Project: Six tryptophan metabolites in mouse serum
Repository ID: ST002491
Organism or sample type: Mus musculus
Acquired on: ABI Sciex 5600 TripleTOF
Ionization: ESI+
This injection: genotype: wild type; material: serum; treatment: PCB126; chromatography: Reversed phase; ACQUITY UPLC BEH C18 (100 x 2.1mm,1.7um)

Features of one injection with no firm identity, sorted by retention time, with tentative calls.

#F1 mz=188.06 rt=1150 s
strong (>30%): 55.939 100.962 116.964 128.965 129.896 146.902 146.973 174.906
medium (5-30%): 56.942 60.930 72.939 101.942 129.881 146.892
Likely inorganic or metal-containing ion. This scan alone may not settle the call.

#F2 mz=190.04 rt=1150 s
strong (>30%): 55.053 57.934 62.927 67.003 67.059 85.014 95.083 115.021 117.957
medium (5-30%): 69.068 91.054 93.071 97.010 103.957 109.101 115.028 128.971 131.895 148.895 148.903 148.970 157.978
Likely inorganic or metal-containing ion. This scan alone may not settle the call.

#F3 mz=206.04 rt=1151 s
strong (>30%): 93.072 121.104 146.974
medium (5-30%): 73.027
Likely inorganic or metal-containing ion. This scan alone may not settle the call.

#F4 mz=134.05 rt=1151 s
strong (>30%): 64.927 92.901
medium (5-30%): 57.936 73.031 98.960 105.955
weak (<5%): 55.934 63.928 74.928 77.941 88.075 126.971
Likely inorganic or metal-containing ion.

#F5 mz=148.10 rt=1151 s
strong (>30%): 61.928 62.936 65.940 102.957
Likely inorganic or metal-containing ion. This scan alone may not settle the call.

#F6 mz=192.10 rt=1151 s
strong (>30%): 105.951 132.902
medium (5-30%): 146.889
Likely inorganic or metal-containing ion. This scan alone may not settle the call.

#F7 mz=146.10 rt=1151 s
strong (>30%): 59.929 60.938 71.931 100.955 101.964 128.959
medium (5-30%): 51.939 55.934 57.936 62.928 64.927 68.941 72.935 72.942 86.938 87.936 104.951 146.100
Likely inorganic or metal-containing ion. This scan alone may not settle the call.

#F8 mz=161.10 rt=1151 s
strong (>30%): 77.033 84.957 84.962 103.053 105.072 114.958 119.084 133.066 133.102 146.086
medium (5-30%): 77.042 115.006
Likely inorganic or metal-containing ion. This scan alone may not settle the call.

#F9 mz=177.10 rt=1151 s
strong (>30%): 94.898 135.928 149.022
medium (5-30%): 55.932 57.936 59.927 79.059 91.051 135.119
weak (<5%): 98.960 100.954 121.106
Likely inorganic or metal-containing ion. This scan alone may not settle the call.

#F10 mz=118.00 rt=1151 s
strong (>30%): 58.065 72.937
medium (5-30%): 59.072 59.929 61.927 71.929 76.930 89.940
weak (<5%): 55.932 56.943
Likely inorganic or metal-containing ion.

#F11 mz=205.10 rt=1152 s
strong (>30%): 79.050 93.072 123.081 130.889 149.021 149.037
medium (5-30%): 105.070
Likely inorganic or metal-containing ion. This scan alone may not settle the call.

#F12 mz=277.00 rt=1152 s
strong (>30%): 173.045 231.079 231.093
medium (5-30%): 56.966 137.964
Likely inorganic or metal-containing ion. This scan alone may not settle the call.

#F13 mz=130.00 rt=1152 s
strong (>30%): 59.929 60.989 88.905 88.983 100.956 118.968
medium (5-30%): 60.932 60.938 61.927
Likely inorganic or metal-containing ion.

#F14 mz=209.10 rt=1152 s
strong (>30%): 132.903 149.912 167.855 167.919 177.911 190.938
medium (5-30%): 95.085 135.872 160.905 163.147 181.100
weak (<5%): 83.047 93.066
Likely inorganic or metal-containing ion.

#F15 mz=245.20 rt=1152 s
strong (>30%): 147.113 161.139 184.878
Likely inorganic or metal-containing ion. This scan alone may not settle the call.

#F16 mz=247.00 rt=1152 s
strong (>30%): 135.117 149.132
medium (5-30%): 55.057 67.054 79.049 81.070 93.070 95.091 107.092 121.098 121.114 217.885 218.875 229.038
Likely inorganic or metal-containing ion. This scan alone may not settle the call.

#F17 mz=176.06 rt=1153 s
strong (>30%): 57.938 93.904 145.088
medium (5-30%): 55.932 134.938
Likely inorganic or metal-containing ion. This scan alone may not settle the call.

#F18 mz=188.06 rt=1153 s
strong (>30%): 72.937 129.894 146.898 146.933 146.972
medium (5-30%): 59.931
Likely inorganic or metal-containing ion.

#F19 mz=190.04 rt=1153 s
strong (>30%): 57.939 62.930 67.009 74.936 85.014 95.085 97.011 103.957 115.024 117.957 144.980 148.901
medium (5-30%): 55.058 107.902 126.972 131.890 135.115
Likely inorganic or metal-containing ion. This scan alone may not settle the call.

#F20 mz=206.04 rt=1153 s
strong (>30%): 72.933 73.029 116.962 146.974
Likely inorganic or metal-containing ion. This scan alone may not settle the call.

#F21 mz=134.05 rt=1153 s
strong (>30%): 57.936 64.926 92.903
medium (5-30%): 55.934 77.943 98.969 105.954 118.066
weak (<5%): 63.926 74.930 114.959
Likely inorganic or metal-containing ion.

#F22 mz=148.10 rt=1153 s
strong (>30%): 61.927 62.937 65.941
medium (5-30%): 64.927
Likely inorganic or metal-containing ion. This scan alone may not settle the call.
